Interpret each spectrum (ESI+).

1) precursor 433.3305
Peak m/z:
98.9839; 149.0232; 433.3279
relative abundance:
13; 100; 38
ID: C27H45O4+; most likely C27H44O4 as [M+H]+. No structure assigned. Likely class: Benzene and substituted derivatives. Estimated probability 0.75. Retention time: 14.6 min.
Peak formulas, by exact mass: 433.3279: C27H45O4+ precursor | 149.0232: C8H5O3+
Chance of each structure for C27H44O4 [M+H]+: 2-O-decyl 1-O-nonyl benzene-1,2-dicarboxylate, CCCCCCCCCCOC(=O)c1ccccc1C(=O)OCCCCCCCCC: 10% | other: 90%

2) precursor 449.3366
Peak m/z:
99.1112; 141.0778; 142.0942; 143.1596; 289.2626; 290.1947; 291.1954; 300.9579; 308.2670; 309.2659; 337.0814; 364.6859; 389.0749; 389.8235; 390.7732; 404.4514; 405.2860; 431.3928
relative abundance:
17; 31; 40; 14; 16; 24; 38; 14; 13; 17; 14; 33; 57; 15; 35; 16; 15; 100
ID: Tentative composition C26H45N2O4+. This scan alone may not settle the call. Retention time: 14.1 min.

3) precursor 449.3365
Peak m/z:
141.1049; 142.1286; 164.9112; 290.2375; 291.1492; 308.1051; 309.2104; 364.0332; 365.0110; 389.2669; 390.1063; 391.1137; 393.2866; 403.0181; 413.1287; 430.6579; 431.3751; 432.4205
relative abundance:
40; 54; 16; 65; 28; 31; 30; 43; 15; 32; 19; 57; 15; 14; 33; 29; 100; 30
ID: Tentative composition C26H45N2O4+. This scan alone may not settle the call. Some main peaks are unassigned, so the spectrum may be mixed. Retention time: 14.0 min.

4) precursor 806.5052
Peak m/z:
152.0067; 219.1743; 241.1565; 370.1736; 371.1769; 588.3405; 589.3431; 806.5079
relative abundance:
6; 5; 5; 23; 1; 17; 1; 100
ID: Tentatively CC(C)Cc1cc(Cn2c(=O)n(Cc3cc(CC(C)C)c(O)c(C(C)(C)C)c3)c(=O)n(Cc3cc(CC(C)C)c(O)c(C(C)(C)C)c3)c2=O)cc(C(C)(C)C)c1O or a related isomer (C48H69N3O6, [M+Na]+). Likely class: Benzene and substituted derivatives. Estimated probability 0.51. Retention time: 14.3 min.
Peak formulas, by exact mass: 806.5079: C48H69N3NaO6+ precursor | 588.3405: C33H47N3NaO5+ | 370.1736: C18H25N3NaO4+ | 241.1565: C15H22NaO+ | 219.1743: C15H23O+ | 152.0067: C3H3N3NaO3+
Chance of each structure for C48H69N3O6 [M+Na]+: Irganox 3114, CC(C)(C)c1cc(Cn2c(=O)n(Cc3cc(C(C)(C)C)c(O)c(C(C)(C)C)c3)c(=O)n(Cc3cc(C(C)(C)C)c(O)c(C(C)(C)C)c3)c2=O)cc(C(C)(C)C)c1O: 30% | CC(C)Cc1cc(Cn2c(=O)n(Cc3cc(CC(C)C)c(O)c(C(C)(C)C)c3)c(=O)n(Cc3cc(CC(C)C)c(O)c(C(C)(C)C)c3)c2=O)cc(C(C)(C)C)c1O: 3% | other: 67%

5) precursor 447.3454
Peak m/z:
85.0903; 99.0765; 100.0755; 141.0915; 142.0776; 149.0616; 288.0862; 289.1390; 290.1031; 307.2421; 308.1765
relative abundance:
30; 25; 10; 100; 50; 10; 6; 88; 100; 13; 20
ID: Tentative composition C28H47O4+. Some main peaks are unassigned, so the spectrum may be mixed. Retention time: 15.8 min.

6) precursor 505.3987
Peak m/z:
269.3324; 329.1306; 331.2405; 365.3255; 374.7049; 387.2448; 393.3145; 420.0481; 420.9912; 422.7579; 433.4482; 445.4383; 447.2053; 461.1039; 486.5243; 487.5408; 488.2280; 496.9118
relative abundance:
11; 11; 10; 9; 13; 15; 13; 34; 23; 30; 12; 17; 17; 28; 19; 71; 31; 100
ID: Reads as siloxane background ion. This scan alone may not settle the call. Estimated probability 0.93. Retention time: 15.6 min.

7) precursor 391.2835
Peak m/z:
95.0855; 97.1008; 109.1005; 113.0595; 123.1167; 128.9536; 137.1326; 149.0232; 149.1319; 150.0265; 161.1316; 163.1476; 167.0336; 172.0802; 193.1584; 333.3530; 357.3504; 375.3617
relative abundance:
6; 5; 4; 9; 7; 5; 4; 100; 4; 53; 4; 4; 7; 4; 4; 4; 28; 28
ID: C24H39O4+; most likely C24H38O4 as [M+H]+. No structure assigned. Some main peaks are unassigned, so the spectrum may be mixed. Retention time: 15.0 min.

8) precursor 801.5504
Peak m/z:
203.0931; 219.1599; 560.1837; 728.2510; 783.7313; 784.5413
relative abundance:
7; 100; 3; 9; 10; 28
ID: Tentatively Irganox 3114, CC(C)(C)c1cc(Cn2c(=O)n(Cc3cc(C(C)(C)C)c(O)c(C(C)(C)C)c3)c(=O)n(Cc3cc(C(C)(C)C)c(O)c(C(C)(C)C)c3)c2=O)cc(C(C)(C)C)c1O or a related isomer (C48H69N3O6, [M+NH4]+). This scan alone may not settle the call. Estimated probability 0.66. Retention time: 14.3 min.
Peak formulas, by exact mass: 203.0931: C10H11N4O+
Chance of each structure for C48H69N3O6 [M+NH4]+: Irganox 3114, CC(C)(C)c1cc(Cn2c(=O)n(Cc3cc(C(C)(C)C)c(O)c(C(C)(C)C)c3)c(=O)n(Cc3cc(C(C)(C)C)c(O)c(C(C)(C)C)c3)c2=O)cc(C(C)(C)C)c1O: 28% | other: 72%

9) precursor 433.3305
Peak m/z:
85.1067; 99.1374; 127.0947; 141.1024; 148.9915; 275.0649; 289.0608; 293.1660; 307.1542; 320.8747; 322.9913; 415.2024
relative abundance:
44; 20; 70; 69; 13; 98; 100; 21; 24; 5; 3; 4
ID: Tentative composition C27H45O4+. This scan alone may not settle the call. Some main peaks are unassigned, so the spectrum may be mixed. Retention time: 14.6 min.

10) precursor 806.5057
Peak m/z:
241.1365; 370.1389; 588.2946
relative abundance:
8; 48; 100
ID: C48H69N3NaO6+; most likely C48H69N3O6 as [M+Na]+. No structure assigned. Likely class: Benzene and substituted derivatives. This scan alone may not settle the call. Estimated probability 0.75. Retention time: 14.2 min.
Peak formulas, by exact mass: 370.1389: C19H20N3O5+
Chance of each structure for C48H69N3O6 [M+Na]+: Irganox 3114, CC(C)(C)c1cc(Cn2c(=O)n(Cc3cc(C(C)(C)C)c(O)c(C(C)(C)C)c3)c(=O)n(Cc3cc(C(C)(C)C)c(O)c(C(C)(C)C)c3)c2=O)cc(C(C)(C)C)c1O: 30% | other: 70%

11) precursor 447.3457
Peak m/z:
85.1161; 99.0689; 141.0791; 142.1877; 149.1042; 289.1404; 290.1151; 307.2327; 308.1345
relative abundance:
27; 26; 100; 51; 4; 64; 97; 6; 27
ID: Tentative composition C28H47O4+. This scan alone may not settle the call. Some main peaks are unassigned, so the spectrum may be mixed. Retention time: 15.3 min.

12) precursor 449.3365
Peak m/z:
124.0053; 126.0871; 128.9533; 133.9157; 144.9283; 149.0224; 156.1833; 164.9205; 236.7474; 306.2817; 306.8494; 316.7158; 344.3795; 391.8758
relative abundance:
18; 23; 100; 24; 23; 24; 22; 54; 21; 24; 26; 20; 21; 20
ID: Tentative composition C26H45N2O4+. This scan alone may not settle the call. Retention time: 13.9 min.

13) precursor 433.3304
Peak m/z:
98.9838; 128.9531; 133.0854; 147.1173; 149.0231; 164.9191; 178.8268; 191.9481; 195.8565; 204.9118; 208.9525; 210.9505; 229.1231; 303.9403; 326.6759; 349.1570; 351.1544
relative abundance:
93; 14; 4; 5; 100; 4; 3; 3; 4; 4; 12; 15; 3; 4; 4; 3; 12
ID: Tentative composition C27H45O4+. Some main peaks are unassigned, so the spectrum may be mixed. Retention time: 15.3 min.

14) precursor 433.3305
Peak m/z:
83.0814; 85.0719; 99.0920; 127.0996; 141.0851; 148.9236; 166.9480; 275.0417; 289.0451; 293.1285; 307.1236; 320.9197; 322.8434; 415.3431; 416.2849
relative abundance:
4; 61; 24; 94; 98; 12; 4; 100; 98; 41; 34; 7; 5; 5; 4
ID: Tentative composition C27H45O4+. This scan alone may not settle the call. Some main peaks are unassigned, so the spectrum may be mixed. Retention time: 14.1 min.

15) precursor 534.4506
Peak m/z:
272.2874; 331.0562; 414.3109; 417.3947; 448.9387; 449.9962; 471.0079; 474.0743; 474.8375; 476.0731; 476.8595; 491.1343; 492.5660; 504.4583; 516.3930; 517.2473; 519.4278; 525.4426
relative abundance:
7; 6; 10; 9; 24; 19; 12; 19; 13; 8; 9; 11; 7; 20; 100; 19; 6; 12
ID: Tentative composition C33H60NO4+. This scan alone may not settle the call. Some main peaks are unassigned, so the spectrum may be mixed. Retention time: 15.5 min.

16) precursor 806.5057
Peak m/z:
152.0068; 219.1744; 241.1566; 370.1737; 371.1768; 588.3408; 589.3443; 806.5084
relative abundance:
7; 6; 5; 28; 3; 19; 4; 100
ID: Tentatively CC(C)Cc1cc(Cn2c(=O)n(Cc3cc(CC(C)C)c(O)c(C(C)(C)C)c3)c(=O)n(Cc3cc(CC(C)C)c(O)c(C(C)(C)C)c3)c2=O)cc(C(C)(C)C)c1O or a related isomer (C48H69N3O6, [M+Na]+). Likely class: Benzene and substituted derivatives. Estimated probability 0.51. Retention time: 14.2 min.
Peak formulas, by exact mass: 806.5084: C48H69N3NaO6+ precursor | 370.1737: C18H25N3NaO4+ | 241.1566: C15H22NaO+ | 219.1744: C15H23O+ | 152.0068: C3H3N3NaO3+
Chance of each structure for C48H69N3O6 [M+Na]+: Irganox 3114, CC(C)(C)c1cc(Cn2c(=O)n(Cc3cc(C(C)(C)C)c(O)c(C(C)(C)C)c3)c(=O)n(Cc3cc(C(C)(C)C)c(O)c(C(C)(C)C)c3)c2=O)cc(C(C)(C)C)c1O: 30% | CC(C)Cc1cc(Cn2c(=O)n(Cc3cc(CC(C)C)c(O)c(C(C)(C)C)c3)c(=O)n(Cc3cc(CC(C)C)c(O)c(C(C)(C)C)c3)c2=O)cc(C(C)(C)C)c1O: 3% | other: 67%

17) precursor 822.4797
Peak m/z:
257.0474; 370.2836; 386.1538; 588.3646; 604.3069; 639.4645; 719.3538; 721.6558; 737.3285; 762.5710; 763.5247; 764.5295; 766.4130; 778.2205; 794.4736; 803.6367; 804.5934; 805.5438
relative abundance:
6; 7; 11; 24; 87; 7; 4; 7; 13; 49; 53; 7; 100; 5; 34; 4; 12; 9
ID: Tentative composition C48H69KN3O6+. Another ion of the same compound would help confirm this. Retention time: 14.4 min.

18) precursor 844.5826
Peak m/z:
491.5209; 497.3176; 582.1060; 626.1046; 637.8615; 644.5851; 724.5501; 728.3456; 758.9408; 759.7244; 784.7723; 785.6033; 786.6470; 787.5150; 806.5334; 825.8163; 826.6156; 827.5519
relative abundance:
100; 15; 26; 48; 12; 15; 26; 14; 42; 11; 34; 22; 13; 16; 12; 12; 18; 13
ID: Tentative composition C49H83NO8P+. This scan alone may not settle the call. Retention time: 14.2 min.

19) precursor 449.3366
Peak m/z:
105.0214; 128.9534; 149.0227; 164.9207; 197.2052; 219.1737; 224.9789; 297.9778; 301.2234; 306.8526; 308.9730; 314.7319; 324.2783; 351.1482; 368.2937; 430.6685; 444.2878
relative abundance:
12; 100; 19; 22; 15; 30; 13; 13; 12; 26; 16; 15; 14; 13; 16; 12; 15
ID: Tentative composition C26H45N2O4+. This scan alone may not settle the call. Retention time: 14.1 min.

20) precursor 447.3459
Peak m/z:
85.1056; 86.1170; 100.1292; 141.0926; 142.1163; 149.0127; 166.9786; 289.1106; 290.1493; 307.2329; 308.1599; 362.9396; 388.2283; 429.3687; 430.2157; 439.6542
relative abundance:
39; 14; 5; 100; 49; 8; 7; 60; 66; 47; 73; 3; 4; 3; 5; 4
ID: The ion is C28H47O4+. This scan alone may not settle the call. Some main peaks are unassigned, so the spectrum may be mixed. Retention time: 14.8 min.

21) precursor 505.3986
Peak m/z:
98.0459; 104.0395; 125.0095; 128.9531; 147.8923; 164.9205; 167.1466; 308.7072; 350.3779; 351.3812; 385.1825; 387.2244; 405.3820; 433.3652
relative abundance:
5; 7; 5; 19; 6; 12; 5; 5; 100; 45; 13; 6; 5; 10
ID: Tentative composition C30H53N2O4+. This scan alone may not settle the call. Estimated probability 0.71. Retention time: 14.7 min.
Peak formulas, by exact mass: 350.3779: C24H48N+
Chance of each structure for C30H52N2O4 [M+H]+: N-epsilon-Lithocholyllysine, CC(CCC(=O)NCCCCC(N)C(=O)O)C1CCC2C3CCC4CC(O)CCC4(C)C3CCC12C: 10% | other: 90%

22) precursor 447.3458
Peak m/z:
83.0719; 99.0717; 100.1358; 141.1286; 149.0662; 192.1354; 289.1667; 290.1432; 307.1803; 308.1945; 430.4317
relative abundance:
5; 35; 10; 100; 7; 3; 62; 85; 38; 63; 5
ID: Tentative composition C28H47O4+. This scan alone may not settle the call. Some main peaks are unassigned, so the spectrum may be mixed. Retention time: 14.9 min.

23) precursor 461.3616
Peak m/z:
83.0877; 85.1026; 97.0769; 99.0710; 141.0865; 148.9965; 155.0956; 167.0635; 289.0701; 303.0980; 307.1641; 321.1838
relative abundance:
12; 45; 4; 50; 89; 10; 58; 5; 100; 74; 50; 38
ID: The ion is C29H49O4+. This scan alone may not settle the call. Some main peaks are unassigned, so the spectrum may be mixed. Retention time: 16.0 min.

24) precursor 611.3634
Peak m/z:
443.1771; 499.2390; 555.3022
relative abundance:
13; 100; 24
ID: Tentative composition C40H52O3P+. Likely class: Benzene and substituted derivatives. Estimated probability 0.66. Retention time: 16.4 min.
Peak formulas, by exact mass: 555.3022: C36H44O3P+ | 499.2390: C32H36O3P+ | 443.1771: C28H28O3P+
Chance of each structure for C40H51O3P [M+H]+: CC(C)(C)c1ccc(OP(Oc2ccc(-c3ccccc3)cc2)Oc2ccc(C(C)(C)C)cc2C(C)(C)C)c(C(C)(C)C)c1 (in silico): 10% | other: 90%

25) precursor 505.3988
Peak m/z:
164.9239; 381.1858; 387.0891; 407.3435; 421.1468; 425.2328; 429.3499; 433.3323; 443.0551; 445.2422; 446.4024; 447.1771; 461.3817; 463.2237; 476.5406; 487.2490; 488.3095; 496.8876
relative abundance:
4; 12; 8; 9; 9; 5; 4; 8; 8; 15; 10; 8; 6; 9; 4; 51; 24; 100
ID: Tentative composition C30H53N2O4+. This scan alone may not settle the call. Retention time: 14.9 min.

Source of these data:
Species: Homo sapiens
Material: plasma
Method: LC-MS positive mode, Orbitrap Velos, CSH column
Extract: modified Folch chloroform/methanol
Dataset: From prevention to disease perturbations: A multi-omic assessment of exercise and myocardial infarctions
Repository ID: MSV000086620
